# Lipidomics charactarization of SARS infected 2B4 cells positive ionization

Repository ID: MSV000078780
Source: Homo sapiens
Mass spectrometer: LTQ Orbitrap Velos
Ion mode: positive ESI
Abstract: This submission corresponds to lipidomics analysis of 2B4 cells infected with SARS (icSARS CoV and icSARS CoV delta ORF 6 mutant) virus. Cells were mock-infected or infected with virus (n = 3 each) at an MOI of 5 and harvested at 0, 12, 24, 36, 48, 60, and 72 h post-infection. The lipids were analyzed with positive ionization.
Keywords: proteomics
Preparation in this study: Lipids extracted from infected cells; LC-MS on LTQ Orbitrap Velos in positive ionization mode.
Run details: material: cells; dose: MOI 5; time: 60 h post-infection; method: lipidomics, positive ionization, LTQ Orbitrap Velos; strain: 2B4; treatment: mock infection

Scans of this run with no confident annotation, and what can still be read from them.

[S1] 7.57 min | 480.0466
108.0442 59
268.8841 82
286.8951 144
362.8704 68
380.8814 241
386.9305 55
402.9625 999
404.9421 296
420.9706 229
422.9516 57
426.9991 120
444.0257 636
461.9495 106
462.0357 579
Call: Reads as inorganic or metal-containing ion.

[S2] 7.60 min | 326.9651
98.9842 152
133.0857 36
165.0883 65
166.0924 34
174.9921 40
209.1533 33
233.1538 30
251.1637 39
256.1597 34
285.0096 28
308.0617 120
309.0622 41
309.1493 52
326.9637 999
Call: Unknown.

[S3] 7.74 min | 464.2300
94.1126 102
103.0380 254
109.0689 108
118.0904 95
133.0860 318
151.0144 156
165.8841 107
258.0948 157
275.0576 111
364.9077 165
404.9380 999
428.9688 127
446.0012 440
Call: By mass alone: 133.0860 C6H13O3+, 103.0380 C4H7O3+. Possible markers: 133.0860 (polyethylene glycol unit).

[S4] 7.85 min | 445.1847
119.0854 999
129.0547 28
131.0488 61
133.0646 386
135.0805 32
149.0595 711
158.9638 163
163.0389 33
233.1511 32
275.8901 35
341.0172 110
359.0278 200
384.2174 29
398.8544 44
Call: Likely formula C24H28O8 ([M+H]+, ion C24H29O8+).
Peaks:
  119.0854 C9H11+
  131.0488 C9H7O+
  133.0646 C9H9O+
  149.0595 C9H9O2+

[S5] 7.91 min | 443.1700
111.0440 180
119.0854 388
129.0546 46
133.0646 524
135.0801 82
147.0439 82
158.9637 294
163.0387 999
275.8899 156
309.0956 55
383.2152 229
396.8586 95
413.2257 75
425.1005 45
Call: By mass alone: 119.0854 C9H11+, 111.0440 C6H7O2+. Tentative formulas, best first: C24H27O8+ (64% of fragment height).

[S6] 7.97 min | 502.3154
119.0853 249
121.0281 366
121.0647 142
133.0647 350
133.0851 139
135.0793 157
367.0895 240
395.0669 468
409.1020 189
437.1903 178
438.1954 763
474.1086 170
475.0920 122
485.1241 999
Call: By mass alone: 121.0647 C8H9O+, 119.0853 C9H11+.

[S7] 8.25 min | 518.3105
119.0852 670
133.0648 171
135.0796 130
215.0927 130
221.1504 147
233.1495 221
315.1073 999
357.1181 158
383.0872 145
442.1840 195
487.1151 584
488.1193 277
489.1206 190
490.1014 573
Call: By mass alone: 119.0852 C9H11+.

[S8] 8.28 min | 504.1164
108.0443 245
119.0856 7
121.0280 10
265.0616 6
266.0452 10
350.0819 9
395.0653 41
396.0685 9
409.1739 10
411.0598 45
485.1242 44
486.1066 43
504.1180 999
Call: Losses from the precursor: H2O to 486.1066. By mass alone: 108.0443 C6H6NO+. Tentative formulas, best first: C29H18N3O6+ (79% of fragment height).

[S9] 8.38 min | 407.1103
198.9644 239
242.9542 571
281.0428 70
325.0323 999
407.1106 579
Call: Tentative formulas, best first: C15H23N2O9S+ (92% of fragment height); C18H20ClN4O5+ (100% of fragment height).

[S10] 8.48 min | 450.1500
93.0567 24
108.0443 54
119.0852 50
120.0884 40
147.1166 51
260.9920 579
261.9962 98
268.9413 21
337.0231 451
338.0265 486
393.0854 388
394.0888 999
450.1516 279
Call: Losses from the precursor: C4H8 to 394.0888. By mass alone: 147.1166 C11H15+, 119.0852 C9H11+, 108.0443 C6H6NO+.

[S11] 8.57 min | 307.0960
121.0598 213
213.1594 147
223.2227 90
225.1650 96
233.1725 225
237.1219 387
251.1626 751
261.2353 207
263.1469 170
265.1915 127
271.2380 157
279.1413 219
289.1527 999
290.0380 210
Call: Composition C19H15O4+; not identified further. A better scan would help confirm this. Much of the strong signal is not assigned to this ion.

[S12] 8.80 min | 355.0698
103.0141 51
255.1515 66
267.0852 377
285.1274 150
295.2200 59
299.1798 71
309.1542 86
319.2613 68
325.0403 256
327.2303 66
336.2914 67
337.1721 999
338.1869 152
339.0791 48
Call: Reads as siloxane background ion. A better scan would help confirm this.

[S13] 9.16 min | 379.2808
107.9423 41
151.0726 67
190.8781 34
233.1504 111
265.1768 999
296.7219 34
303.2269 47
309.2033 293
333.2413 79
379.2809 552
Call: Tentative formulas, best first: C21H40NaO4+ (75% of fragment height).

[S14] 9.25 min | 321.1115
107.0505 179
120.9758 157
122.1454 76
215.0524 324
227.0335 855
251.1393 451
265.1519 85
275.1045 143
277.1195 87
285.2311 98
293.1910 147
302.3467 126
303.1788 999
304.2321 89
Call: Composition C20H17O4+; not identified further. A better scan would help confirm this. Much of the strong signal is not assigned to this ion.

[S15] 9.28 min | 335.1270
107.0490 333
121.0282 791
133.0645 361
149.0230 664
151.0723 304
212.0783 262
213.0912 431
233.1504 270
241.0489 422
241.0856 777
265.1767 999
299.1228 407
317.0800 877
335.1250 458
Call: Best ion formula, uncertain: C21H19O4+.
Peaks:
  107.0490 C7H7O+
  121.0282 C7H5O2+
  133.0645 C9H9O+
  149.0230 C8H5O3+
  213.0912 C14H13O2+
  241.0489 C14H9O4+ (loss of C7H10)
  241.0856 C15H13O3+ (loss of C6H6O)
  335.1250 C21H19O4+ (precursor)

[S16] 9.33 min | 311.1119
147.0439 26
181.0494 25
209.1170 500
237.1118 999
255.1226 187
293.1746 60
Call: Likely formula C15H18O7 ([M+H]+, ion C15H19O7+). A better scan would help confirm this.
Peaks:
  209.1170 C12H17O3+
  237.1118 C13H17O4+ (loss of C2H2O3)
  255.1226 C13H19O5+ (loss of C2O2)

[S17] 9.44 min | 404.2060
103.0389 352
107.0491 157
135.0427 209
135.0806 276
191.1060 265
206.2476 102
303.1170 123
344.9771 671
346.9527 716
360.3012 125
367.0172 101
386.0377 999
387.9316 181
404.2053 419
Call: Best ion formula, uncertain: C22H30NO6+. A better scan would help confirm this.

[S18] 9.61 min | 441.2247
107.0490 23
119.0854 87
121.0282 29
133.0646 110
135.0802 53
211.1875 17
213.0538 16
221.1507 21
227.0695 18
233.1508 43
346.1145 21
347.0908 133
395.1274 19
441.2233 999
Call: Best ion formula, uncertain: C24H34NaO6+. A better scan would help confirm this.
Peaks:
  107.0490 C7H7O+
  119.0854 C9H11+
  121.0282 C7H5O2+
  133.0646 C9H9O+
  135.0802 C9H11O+
  213.0538 C13H9O3+
  221.1507 C12H22NaO2+
  227.0695 C14H11O3+
  233.1508 C13H22NaO2+
  441.2233 C24H34NaO6+ (precursor)

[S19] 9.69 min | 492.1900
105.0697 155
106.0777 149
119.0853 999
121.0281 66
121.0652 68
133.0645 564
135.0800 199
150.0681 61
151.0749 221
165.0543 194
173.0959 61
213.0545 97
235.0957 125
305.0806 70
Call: Tentative formulas, best first: C17H34NO15+ (93% of fragment height); C30H26N3O4+ (97% of fragment height). The first would be C17H30O15 as [M+NH4]+. If C17H34NO15+: fragments: 235.0957 C13H15O4+, 213.0545 C13H9O3+, 173.0959 C12H13O+, 165.0543 C9H9O3+, 151.0749 C9H11O2+, 135.0800 C9H11O+, 133.0645 C9H9O+, 121.0652 C8H9O+, 121.0281 C7H5O2+, 119.0853 C9H11+, 105.0697 C8H9+.

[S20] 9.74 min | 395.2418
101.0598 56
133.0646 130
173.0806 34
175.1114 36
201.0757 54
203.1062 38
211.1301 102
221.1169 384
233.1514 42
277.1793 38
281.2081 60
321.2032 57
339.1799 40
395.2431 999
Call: Losses from the precursor: C4H8 to 339.1799. By mass alone: 101.0598 C5H9O2+.

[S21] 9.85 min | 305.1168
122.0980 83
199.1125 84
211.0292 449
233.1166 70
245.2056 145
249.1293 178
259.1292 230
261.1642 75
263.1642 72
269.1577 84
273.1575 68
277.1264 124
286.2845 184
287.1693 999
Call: Composition C20H17O3+; not identified further. A better scan would help confirm this. Much of the strong signal is not assigned to this ion.

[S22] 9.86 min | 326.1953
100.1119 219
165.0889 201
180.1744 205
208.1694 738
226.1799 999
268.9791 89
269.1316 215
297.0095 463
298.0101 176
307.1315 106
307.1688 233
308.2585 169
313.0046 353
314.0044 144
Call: Composition C17H28NO5+; not identified further. A better scan would help confirm this.
Peaks:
  180.1744 C12H22N+
  208.1694 C13H22NO+
  226.1799 C13H24NO2+

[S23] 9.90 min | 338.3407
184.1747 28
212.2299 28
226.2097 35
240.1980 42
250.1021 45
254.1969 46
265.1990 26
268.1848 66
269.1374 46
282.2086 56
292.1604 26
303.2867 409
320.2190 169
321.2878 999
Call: Composition C22H44NO+; not identified further. A better scan would help confirm this. Much of the strong signal is not assigned to this ion.

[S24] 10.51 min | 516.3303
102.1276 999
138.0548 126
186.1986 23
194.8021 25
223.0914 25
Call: Tentative formulas, best first: C30H46NO6+ (83% of fragment height). If C30H46NO6+: fragment formulas: 138.0548 C7H8NO2+, 102.1276 C6H16N+.

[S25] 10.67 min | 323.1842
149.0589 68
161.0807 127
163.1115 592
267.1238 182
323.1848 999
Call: Best ion formula, uncertain: C18H27O5+.
Peaks:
  149.0589 C9H9O2+
  161.0807 C7H13O4+
  163.1115 C11H15O+
  267.1238 C14H19O5+ (loss of C4H8)
  323.1848 C18H27O5+ (precursor)

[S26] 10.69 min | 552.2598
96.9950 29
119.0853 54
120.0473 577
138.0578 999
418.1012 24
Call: By mass alone: 119.0853 C9H11+. Tentative formulas, best first: C28H42NO8S+ (90% of fragment height).

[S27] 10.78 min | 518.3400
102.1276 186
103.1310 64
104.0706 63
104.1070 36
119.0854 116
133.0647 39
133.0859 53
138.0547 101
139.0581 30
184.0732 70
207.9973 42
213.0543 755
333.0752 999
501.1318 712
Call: By mass alone: 133.0859 C6H13O3+, 119.0854 C9H11+, 104.0706 C4H10NO2+, 102.1276 C6H16N+.

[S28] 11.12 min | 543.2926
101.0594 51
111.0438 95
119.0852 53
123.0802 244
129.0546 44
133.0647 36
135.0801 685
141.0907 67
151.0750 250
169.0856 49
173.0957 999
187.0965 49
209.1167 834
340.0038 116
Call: Best ion formula, uncertain: C31H43O8+.
Peaks:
  101.0594 C5H9O2+
  111.0438 C6H7O2+
  119.0852 C9H11+
  123.0802 C8H11O+
  129.0546 C6H9O3+
  135.0801 C9H11O+
  141.0907 C8H13O2+
  151.0750 C9H11O2+
  169.0856 C9H13O3+
  173.0957 C12H13O+
  187.0965 C9H15O4+
  209.1167 C12H17O3+

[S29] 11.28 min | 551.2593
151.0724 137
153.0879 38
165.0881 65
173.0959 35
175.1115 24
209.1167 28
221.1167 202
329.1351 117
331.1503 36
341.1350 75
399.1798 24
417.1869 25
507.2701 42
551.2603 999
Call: Best ion formula, uncertain: C30H40NaO8+. A better scan would help confirm this.
Peaks:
  151.0724 C7H12NaO2+
  153.0879 C7H14NaO2+
  165.0881 C8H14NaO2+
  173.0959 C12H13O+
  175.1115 C12H15O+
  209.1167 C12H17O3+
  221.1167 C13H17O3+
  329.1351 C17H22NaO5+
  331.1503 C17H24NaO5+
  341.1350 C18H22NaO5+
  399.1798 C23H27O6+
  417.1869 C21H30NaO7+
  507.2701 C29H40NaO6+ (loss of CO2)
  551.2603 C30H40NaO8+ (precursor)
